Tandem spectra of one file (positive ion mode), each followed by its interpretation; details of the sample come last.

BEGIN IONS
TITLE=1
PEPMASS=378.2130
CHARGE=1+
95.086 14 C7H11+
97.065 55 C6H9O+
99.044 100 C5H7O2+
100.036 10
101.060 29 C5H9O2+
111.080 16 C7H11O+
113.060 33 C6H9O2+
115.075 38 C6H11O2+
117.055 16 C5H9O3+
123.081 19 C8H11O+
131.070 23 C6H11O3+
141.091 17 C8H13O2+
142.100 16
144.063 36
157.085 12
238.879 12
256.891 53
274.903 10
279.974 18
360.261 12
END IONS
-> Tentative composition C17H32NO8+. The call may need more than this one scan. (p = 0.56). tR 0.0 min.

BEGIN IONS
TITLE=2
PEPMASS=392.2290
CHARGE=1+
97.065 79 C6H9O+
99.044 100 C5H7O2+
99.080 14 C6H11O+
101.060 32 C5H9O2+
109.065 15 C7H9O+
109.102 13 C8H13+
111.044 18 C6H7O2+
111.081 15 C7H11O+
113.060 71 C6H9O2+
115.076 44 C6H11O2+
123.081 31 C8H11O+
125.060 14 C7H9O2+
125.096 14 C8H13O+
127.076 16 C7H11O2+
131.071 18 C6H11O3+
141.091 22 C8H13O2+
149.023 32 C8H5O3+
150.027 15
153.091 13 C9H13O2+
169.001 9
169.086 20 C9H13O3+
199.944 10
268.851 9
324.709 10
END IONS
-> Tentative composition C18H34NO8+. (p = 0.64). tR 0.2 min.

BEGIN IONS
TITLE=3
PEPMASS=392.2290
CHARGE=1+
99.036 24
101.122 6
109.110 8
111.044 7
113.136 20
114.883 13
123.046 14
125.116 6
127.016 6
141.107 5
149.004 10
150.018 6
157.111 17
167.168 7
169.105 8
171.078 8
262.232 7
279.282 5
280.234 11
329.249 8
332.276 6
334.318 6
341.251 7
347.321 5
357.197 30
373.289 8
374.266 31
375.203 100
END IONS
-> Tentative composition C19H30N5O4+. tR 0.2 min.

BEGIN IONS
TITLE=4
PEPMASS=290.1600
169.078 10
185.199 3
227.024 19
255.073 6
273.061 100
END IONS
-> Composition C13H24NO6+; not identified further. This scan alone may not settle the call. Some main peaks are unassigned, so the spectrum may be mixed. tR 0.2 min.

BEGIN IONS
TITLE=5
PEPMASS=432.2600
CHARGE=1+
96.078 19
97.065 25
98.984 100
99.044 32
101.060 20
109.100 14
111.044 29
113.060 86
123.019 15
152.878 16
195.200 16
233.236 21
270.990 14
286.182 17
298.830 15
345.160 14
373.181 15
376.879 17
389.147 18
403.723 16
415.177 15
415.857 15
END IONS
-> Low-mass fragments fit 123.019 C5H3N2O2+, 113.060 C6H9O2+, 101.060 C5H9O2+, 97.065 C6H9O+. No formula scored well. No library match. tR 0.2 min.

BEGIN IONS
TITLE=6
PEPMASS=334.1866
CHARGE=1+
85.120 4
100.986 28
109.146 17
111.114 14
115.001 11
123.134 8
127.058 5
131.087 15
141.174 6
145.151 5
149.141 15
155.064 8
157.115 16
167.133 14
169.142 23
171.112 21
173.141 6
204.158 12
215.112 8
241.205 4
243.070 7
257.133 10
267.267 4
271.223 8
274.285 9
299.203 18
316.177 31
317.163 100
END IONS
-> Mass differences fit H2O to 316.177. Low-mass fragments fit 149.141 C5H17N4O+. Formula candidates: C16H24N5O3+ 0.13. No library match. tR 0.2 min.

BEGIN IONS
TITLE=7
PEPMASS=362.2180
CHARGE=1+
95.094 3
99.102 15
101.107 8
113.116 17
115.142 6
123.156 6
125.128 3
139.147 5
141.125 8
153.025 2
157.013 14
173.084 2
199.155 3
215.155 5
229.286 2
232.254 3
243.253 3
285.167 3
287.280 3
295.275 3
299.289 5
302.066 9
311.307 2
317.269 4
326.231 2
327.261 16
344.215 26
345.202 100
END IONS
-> Composition C17H32NO7+; not identified further. This scan alone may not settle the call. Some main peaks are unassigned, so the spectrum may be mixed. tR 0.3 min.

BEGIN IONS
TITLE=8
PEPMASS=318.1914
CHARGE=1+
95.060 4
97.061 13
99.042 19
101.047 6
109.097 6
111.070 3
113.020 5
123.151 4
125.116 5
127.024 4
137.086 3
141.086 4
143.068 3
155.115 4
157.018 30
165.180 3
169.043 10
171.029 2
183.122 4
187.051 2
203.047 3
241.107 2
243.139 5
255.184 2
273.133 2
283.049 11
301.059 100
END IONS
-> Composition C15H28NO6+; not identified further. This scan alone may not settle the call. Some main peaks are unassigned, so the spectrum may be mixed. tR 0.3 min.

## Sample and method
MS platform: LTQ Velos ETD
Study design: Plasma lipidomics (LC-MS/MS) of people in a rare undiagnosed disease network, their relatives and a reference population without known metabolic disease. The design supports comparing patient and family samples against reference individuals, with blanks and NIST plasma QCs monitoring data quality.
Run type: pooled QC
Method: LC-MS/MS lipidomics positive mode
Study: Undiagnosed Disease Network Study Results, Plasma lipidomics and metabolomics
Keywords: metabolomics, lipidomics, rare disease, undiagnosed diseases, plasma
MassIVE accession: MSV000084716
